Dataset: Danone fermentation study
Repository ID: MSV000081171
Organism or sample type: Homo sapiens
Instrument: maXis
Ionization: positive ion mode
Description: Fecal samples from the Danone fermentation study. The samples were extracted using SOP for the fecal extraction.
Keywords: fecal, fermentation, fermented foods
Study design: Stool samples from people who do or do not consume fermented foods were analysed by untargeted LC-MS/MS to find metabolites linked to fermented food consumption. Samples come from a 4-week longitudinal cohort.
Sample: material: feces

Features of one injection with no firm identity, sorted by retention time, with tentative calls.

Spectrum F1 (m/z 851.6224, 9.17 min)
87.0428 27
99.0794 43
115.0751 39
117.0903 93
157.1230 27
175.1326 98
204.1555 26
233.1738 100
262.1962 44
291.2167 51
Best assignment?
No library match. No formula scored well. Low-mass fragments fit 115.0751 C6H11O2+.

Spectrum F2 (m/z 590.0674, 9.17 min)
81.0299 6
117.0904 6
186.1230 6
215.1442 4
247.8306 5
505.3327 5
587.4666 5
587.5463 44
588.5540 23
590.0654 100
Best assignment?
Reads as inorganic or metal-containing ion.

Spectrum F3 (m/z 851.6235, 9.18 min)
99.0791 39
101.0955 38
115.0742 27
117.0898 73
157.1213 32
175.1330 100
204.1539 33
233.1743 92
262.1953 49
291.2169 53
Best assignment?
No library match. No formula scored well.

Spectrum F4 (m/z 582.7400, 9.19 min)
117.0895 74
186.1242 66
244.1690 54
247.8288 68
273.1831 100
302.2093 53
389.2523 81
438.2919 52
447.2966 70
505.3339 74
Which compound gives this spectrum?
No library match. No formula scored well.

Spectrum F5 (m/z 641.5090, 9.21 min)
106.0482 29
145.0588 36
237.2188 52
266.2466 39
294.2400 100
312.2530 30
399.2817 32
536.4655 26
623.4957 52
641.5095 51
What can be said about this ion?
Tentative composition C36H69N2O7+. This scan alone may not settle the call.

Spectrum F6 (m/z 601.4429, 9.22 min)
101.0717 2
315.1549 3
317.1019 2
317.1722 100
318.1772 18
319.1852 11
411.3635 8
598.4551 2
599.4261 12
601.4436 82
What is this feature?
Tentative composition C37H61O6+. This scan alone may not settle the call.

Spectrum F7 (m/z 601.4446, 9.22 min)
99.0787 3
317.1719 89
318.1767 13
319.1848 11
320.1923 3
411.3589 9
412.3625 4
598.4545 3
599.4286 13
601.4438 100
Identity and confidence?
Tentative composition C37H61O6+. This scan alone may not settle the call.

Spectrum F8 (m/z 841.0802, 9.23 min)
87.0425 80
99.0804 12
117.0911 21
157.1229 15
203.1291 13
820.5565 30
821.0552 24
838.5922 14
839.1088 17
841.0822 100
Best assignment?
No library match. No formula scored well. Low-mass fragments fit 117.0911 C6H13O2+, 99.0804 C6H11O+.

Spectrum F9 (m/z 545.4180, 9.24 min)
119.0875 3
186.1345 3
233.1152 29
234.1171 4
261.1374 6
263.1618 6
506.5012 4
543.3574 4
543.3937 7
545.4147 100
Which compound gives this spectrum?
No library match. No formula scored well.

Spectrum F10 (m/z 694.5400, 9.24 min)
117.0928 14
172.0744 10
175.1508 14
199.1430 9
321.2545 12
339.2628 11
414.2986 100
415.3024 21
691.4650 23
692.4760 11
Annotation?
Tentative composition C44H72NO5+.

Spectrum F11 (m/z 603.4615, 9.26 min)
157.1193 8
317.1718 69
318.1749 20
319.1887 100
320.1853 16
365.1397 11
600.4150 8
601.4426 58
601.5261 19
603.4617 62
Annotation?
Tentative composition C35H64NaO6+.
Assigned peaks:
  317.1718: C17H26NaO4+
  603.4617: C35H64NaO6+ (precursor)
Candidates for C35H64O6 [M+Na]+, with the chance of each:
  Longifolicin, CCCCCCCCCCCCCCC(O)C1CCC(C(O)CCC(O)CCCCCCCC2=CC(C)OC2=O)O1 (4%)
  Corossoline, CCCCCCCCCCCCC(O)C1CCC(C(O)CCCCC(O)CCCCCCCC2=CC(C)OC2=O)O1 (3%)
  4-deoxyannoreticuin, CCCCCCCCCCCCC(O)C1CCC(C(O)CCCCCC(O)CCCCCCC2=CC(C)OC2=O)O1 (3%)
  none of these (90%)

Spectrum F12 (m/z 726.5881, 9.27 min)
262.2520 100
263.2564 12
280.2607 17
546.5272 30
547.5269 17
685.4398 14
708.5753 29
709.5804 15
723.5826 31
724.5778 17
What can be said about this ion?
Composition C42H80NO8+; not identified further. This scan alone may not settle the call.

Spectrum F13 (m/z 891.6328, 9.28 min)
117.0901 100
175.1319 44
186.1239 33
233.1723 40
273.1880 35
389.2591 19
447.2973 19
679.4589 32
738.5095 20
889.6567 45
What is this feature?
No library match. No formula scored well.

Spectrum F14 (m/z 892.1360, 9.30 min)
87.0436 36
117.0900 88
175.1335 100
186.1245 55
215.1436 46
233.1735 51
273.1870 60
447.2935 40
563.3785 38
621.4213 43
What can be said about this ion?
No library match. No formula scored well. Low-mass fragments fit 87.0436 C4H7O2+.

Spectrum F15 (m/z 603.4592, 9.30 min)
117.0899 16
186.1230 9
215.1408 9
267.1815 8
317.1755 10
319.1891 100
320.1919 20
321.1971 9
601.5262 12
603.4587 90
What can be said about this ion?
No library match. No formula scored well.

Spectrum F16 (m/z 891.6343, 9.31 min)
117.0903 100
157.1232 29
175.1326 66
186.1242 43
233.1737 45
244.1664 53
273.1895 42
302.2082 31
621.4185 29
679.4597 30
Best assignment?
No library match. No formula scored well.

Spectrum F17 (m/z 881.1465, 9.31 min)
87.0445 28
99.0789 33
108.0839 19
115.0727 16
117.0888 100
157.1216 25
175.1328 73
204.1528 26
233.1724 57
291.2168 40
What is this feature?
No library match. No formula scored well. Low-mass fragments fit 87.0445 C4H7O2+.

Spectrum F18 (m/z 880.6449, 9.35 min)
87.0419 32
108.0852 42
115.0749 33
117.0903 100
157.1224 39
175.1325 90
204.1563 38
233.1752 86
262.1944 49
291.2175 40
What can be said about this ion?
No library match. No formula scored well. Low-mass fragments fit 157.1224 C9H17O2+.

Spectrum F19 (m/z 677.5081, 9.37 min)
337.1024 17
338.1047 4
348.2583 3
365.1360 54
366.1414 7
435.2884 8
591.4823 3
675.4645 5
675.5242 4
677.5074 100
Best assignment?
Tentative composition C37H70N2NaO7+.

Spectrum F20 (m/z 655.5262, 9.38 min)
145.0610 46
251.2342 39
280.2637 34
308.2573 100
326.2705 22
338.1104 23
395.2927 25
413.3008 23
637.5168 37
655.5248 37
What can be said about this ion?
Ion C37H71N2O7+, likely [M+H]+ of C37H70N2O7; structure open. Likely class: Carboxylic acids and derivatives.
Assigned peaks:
  145.0610: C5H9N2O3+
  280.2637: C18H34NO+
  308.2573: C19H34NO2+
  326.2705: C22H34N2+•
  413.3008: C22H41N2O5+
  637.5168: C37H69N2O6+ loss of H2O
Candidates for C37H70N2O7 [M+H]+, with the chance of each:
  CC(C)CCCCCCCCCCCC(=O)OC(CCCCCCCCCCCC(C)C)CC(=O)NCC(=O)NC(CO)C(=O)O (30%)
  NAGlySer 15:0/17:0, CCCCCCCCCCCCCCC(=O)OC(CCCCCCCC)CCCCCCCC(=O)NCC(=O)NC(CO)C(=O)O (5%)
  none of these (65%)

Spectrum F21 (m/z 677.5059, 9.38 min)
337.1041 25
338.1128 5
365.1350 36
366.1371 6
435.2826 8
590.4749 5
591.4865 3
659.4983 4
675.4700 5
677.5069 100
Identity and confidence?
Tentative composition C37H70N2NaO7+.

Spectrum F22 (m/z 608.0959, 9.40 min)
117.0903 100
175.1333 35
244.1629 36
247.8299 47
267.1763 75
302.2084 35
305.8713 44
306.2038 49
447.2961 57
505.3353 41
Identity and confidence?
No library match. No formula scored well.

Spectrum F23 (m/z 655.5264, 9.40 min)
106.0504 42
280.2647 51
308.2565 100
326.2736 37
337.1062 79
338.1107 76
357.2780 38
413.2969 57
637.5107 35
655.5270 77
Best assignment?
Ion C37H71N2O7+, likely [M+H]+ of C37H70N2O7; structure open.

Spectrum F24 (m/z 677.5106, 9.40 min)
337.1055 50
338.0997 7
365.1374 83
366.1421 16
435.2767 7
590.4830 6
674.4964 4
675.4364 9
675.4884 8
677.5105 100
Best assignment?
Tentative composition C37H70N2NaO7+.

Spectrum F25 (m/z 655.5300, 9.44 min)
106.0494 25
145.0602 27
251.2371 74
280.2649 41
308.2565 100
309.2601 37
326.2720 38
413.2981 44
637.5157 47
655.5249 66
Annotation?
Composition C42H71O5+; not identified further. This scan alone may not settle the call. Some main peaks are unassigned, so the spectrum may be mixed.

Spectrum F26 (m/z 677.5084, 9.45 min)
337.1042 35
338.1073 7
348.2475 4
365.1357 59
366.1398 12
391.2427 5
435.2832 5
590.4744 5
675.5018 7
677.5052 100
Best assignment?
Tentative composition C37H70N2NaO7+.

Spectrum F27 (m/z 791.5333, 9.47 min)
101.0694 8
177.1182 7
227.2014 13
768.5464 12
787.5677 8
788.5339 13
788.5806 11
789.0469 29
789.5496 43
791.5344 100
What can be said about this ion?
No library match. No formula scored well.

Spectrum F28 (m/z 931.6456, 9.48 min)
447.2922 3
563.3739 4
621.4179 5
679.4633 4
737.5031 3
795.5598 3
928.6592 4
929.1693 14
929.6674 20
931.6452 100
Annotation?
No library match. No formula scored well.

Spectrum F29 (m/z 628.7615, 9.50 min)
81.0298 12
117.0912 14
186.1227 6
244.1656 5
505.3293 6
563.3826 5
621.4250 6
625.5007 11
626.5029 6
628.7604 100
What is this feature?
Reads as inorganic or metal-containing ion. This scan alone may not settle the call.

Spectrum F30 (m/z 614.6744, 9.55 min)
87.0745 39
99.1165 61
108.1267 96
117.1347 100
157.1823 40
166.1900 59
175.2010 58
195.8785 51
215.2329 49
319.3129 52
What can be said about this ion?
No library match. No formula scored well. Low-mass fragments fit 99.1165 C7H15+.
